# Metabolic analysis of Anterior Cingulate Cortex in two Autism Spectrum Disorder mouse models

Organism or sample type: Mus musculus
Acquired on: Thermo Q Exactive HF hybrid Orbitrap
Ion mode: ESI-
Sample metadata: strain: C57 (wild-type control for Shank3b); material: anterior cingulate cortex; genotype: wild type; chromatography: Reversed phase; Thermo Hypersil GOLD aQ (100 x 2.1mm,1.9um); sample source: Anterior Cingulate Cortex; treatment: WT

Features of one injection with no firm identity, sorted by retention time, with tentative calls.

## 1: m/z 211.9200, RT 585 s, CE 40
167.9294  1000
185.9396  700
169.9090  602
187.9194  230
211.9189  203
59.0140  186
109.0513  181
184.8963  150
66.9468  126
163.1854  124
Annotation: Likely inorganic or metal-containing ion. Confidence 0.80.

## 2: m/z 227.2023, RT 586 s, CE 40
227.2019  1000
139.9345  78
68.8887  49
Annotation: Ion formula probably C14H27O2-. This scan alone may not settle the call.

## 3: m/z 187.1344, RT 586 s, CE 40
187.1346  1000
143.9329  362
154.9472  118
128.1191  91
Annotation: Ion formula probably C10H19O3-.

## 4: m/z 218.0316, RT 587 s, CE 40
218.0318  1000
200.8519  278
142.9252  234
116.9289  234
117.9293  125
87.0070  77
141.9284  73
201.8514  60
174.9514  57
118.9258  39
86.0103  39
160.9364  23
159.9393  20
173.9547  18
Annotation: Likely inorganic or metal-containing ion. Confidence 0.80.

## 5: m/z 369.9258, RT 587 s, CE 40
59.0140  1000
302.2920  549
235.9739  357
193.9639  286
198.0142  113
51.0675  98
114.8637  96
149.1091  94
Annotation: Likely inorganic or metal-containing ion. Confidence 0.80.

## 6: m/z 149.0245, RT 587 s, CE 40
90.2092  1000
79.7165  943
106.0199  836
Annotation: Ion formula probably C8H5O3-. This scan alone may not settle the call. Much of the strong signal is not assigned to this ion.

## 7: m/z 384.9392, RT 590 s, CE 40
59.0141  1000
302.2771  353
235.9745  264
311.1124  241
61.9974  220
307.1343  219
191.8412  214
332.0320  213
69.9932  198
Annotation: Likely inorganic or metal-containing ion. This scan alone may not settle the call. Confidence 0.78.

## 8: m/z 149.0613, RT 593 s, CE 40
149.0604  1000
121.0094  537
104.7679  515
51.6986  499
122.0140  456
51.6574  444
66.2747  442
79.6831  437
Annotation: Ion formula probably C9H9O2-. This scan alone may not settle the call. Much of the strong signal is not assigned to this ion. The spectrum may be mixed.

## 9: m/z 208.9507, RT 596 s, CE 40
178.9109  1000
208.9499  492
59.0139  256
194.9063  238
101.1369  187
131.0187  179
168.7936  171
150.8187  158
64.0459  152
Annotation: Likely inorganic or metal-containing ion. This scan alone may not settle the call. Confidence 0.78.

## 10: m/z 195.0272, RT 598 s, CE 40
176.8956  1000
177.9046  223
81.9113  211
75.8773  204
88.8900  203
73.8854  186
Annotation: Likely inorganic or metal-containing ion. Confidence 0.65. The spectrum may be mixed.

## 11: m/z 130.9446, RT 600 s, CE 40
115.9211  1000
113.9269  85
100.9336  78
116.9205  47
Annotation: Likely inorganic or metal-containing ion. Confidence 0.80.

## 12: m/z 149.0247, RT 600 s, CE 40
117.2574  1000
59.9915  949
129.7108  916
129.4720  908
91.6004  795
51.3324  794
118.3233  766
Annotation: Ion formula probably C8H5O3-. This scan alone may not settle the call. Much of the strong signal is not assigned to this ion.

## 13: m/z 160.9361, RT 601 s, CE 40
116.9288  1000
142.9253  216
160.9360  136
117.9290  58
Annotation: Likely inorganic or metal-containing ion. Confidence 0.80.

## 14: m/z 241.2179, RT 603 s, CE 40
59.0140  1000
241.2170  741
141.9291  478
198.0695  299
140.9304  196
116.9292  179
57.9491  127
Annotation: C15H29O2-; most likely C15H30O2 as [M-H]-. No structure assigned. The spectrum may be mixed.

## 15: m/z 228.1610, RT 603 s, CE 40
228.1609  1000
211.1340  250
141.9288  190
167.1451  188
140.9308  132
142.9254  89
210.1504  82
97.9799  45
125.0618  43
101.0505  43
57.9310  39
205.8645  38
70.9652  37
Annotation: C12H22NO3-; most likely C12H23NO3 as [M-H]-. No structure assigned.

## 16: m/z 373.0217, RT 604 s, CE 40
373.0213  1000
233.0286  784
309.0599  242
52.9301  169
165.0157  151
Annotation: Ion formula probably C18H13O5S2-. Confidence 0.59.
Peak assignments: m/z 233.0286 C12H9O3S-; m/z 309.0599 C18H13O3S-; m/z 373.0213 C18H13O5S2- precursor
Chance of each structure for C18H14O5S2 [M-H]-: 2-(benzenesulfonyl)-3-phenylbenzenesulfonic acid, O=S(=O)(O)c1cccc(-c2ccccc2)c1S(=O)(=O)c1ccccc1: 0.35; 2,4-bis(benzenesulfonyl)phenol, O=S(=O)(c1ccccc1)c1ccc(O)c(S(=O)(=O)c2ccccc2)c1: 0.08; 2,3-bis(benzenesulfonyl)phenol, O=S(=O)(c1ccccc1)c1cccc(O)c1S(=O)(=O)c1ccccc1: 0.05; none of these: 0.52

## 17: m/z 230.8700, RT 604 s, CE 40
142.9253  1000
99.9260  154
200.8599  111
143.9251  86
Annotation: Likely inorganic or metal-containing ion. Confidence 0.80. The spectrum may be mixed.

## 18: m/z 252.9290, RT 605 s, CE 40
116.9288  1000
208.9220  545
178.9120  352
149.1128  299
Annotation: Likely inorganic or metal-containing ion. Confidence 0.80. The spectrum may be mixed.

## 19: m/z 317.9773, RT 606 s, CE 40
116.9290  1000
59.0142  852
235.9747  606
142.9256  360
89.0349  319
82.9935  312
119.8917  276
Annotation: Likely inorganic or metal-containing ion. Confidence 0.80.

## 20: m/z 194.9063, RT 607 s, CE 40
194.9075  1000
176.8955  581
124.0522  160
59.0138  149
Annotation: Likely inorganic or metal-containing ion. This scan alone may not settle the call. Confidence 0.78.

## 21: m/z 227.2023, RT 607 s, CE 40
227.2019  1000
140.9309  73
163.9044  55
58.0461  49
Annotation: Ion formula probably C14H27O2-.

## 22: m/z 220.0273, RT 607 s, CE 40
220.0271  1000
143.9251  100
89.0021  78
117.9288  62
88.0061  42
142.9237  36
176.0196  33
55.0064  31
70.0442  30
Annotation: Likely inorganic or metal-containing ion. This scan alone may not settle the call. Confidence 0.78.

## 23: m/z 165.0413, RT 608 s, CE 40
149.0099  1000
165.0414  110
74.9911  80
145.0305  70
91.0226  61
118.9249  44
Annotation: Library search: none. Formula candidates: C6H13OS2- (score 0.50, explains 49%). If right, neutral C6H14OS2, [M-H]-. Under C6H13OS2-: fragment formulas: 149.0099 C5H9OS2-, 91.0226 C3H7OS-, 74.9911 C2H3OS-.

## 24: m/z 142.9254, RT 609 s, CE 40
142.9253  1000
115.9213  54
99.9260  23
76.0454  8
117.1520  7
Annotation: Ion formula probably C3BrN2-. This scan alone may not settle the call.

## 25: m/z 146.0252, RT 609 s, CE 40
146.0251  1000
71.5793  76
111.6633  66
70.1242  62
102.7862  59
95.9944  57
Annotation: Ion formula probably C8H4NO2-. This scan alone may not settle the call.

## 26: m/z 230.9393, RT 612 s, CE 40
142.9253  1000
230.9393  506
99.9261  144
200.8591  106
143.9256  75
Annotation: Likely inorganic or metal-containing ion. Confidence 0.80. The spectrum may be mixed.

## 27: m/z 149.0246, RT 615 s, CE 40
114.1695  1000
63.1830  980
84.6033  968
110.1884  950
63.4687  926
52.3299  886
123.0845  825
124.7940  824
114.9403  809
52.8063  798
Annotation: Ion formula probably C8H5O3-. This scan alone may not settle the call. Much of the strong signal is not assigned to this ion.

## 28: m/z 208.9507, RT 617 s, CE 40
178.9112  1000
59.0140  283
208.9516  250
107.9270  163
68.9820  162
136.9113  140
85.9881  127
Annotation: Likely inorganic or metal-containing ion. This scan alone may not settle the call. Confidence 0.78. The spectrum may be mixed.

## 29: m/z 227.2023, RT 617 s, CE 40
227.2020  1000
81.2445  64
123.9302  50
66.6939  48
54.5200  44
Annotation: Ion formula probably C14H27O2-. This scan alone may not settle the call.
